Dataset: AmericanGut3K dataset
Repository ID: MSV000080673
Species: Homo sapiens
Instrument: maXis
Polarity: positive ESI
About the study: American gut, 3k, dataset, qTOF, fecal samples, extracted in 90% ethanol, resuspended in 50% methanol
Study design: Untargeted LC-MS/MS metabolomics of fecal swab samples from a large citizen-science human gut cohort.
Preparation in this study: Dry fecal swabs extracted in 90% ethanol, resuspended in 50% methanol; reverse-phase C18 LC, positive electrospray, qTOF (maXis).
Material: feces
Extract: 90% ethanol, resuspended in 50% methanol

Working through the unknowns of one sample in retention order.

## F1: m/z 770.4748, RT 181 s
770.4745/100 <precursor>
754.4477/6
753.4489/15 <C33H69O18+ (NH3 lost)>
753.3502/2
704.0261/2
362.9518/2
277.1620/3
265.1710/2
239.1466/2
221.1405/4 <C13H19NO2+•>
215.1271/2 <C11H19O4+>
178.1148/4
177.1109/5 <C8H17O4+>
171.1053/3
145.0860/6 <C7H13O3+>
134.0929/3
133.0849/36 <C6H13O3+>
131.0672/4
101.0602/3 <C5H9O2+>
90.0633/3
89.0591/20 <C4H9O2+>
87.0438/3 <C4H7O2+>
Annotation?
Ion formula probably C33H72NO18+.

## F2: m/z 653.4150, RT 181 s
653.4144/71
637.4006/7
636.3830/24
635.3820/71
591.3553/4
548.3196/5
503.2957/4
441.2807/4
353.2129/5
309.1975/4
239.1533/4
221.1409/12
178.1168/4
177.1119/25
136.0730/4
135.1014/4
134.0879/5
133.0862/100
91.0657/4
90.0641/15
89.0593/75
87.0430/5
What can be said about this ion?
Small ions: 133.0862 C6H13O3+, 89.0593 C4H9O2+, 87.0430 C4H7O2+.

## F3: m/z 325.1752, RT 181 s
183.0856/9
182.0800/56 <C9H12NO3+ (C7H13NO2 lost)>
165.0733/10
164.0703/100 <C9H10NO2+ (C7H15NO3 lost)>
146.0875/2
137.0802/8
136.0757/23 <C8H10NO+ (C8H15NO4 lost)>
126.0906/13 <C7H12NO+ (C9H13NO4 lost)>
102.0653/4
89.0584/3
Which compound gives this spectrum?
Ion formula probably C16H25N2O5+. A better scan would help confirm this.

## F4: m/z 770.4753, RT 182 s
770.4731/100 <precursor>
754.4704/5
754.4243/5
753.4490/21 <C33H69O18+ (NH3 lost)>
699.7908/3
647.1671/2
431.0698/3
309.1915/3 <C14H29O7+>
298.1888/3
283.1754/5 <C12H27O7+>
221.1272/3
189.1102/5
182.0778/4
177.1122/17 <C8H17O4+>
175.0881/2
145.0858/4 <C7H13O3+>
134.0900/5
133.0851/37 <C6H13O3+>
131.0717/3
101.0575/4
89.0596/36 <C4H9O2+>
87.0435/3 <C4H7O2+>
Best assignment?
Ion formula probably C33H72NO18+.

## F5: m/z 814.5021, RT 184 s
814.5002/100 <precursor>
811.3753/3
798.4797/9
797.4580/13
730.1896/3
664.0998/4
605.5012/3 <C34H69O8+>
512.1668/3
440.1560/3 <C20H26NO10+>
361.1058/3 <C22H17O5+>
329.7587/4
241.9265/3
237.0658/3
231.1313/4
230.1147/3
203.0635/3
177.1134/24 <C11H15NO+•>
175.0946/3
145.0837/6
134.0838/5
133.0852/30 <C6H13O3+>
89.0591/20 <C4H9O2+>
What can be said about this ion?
Ion formula probably C35H76NO19+.

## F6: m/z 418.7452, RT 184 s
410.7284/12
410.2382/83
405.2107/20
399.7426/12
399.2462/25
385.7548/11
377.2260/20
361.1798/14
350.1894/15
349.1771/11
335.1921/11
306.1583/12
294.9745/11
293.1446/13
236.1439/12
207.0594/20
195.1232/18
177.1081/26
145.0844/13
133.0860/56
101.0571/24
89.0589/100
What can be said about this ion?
Small ions: 133.0860 C6H13O3+, 89.0589 C4H9O2+.

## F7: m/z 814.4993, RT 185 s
814.4997/100 <precursor>
811.3613/4
799.4921/5
798.4780/9
797.4756/20 <C35H73O19+ (NH3 lost)>
737.1007/3
679.3878/3
656.3289/3 <C25H54NO18+ (C10H22O lost)>
569.2405/3
431.0558/3
330.1956/3
311.0362/3
265.1700/3
233.1391/3 <C11H21O5+>
222.1251/3
221.1410/3
177.1088/16
145.0876/3
133.0859/42 <C6H13O3+>
101.0614/4
89.0590/32 <C4H9O2+>
87.0436/4 <C4H7O2+>
What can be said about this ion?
[M+NH4]+ of C35H72O19; best candidate, uncertain: OCCOCCOCCOCCOCC(COCCOCCOCCO)(COCCOCCOCCOCCO)COCCOCCOCCOCCO. A better scan would help confirm this.
Ranked candidates for C35H72O19 [M+NH4]+: OCCOCCOCCOCCOCC(COCCOCCOCCO)(COCCOCCOCCOCCO)COCCOCCOCCOCCO (0.65) | something else (0.35)

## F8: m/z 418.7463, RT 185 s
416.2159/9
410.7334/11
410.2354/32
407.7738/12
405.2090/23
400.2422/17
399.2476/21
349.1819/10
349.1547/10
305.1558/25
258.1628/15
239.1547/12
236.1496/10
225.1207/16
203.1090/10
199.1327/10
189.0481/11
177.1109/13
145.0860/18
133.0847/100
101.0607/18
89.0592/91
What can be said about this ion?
Small ions: 145.0860 C7H13O3+, 89.0592 C4H9O2+.
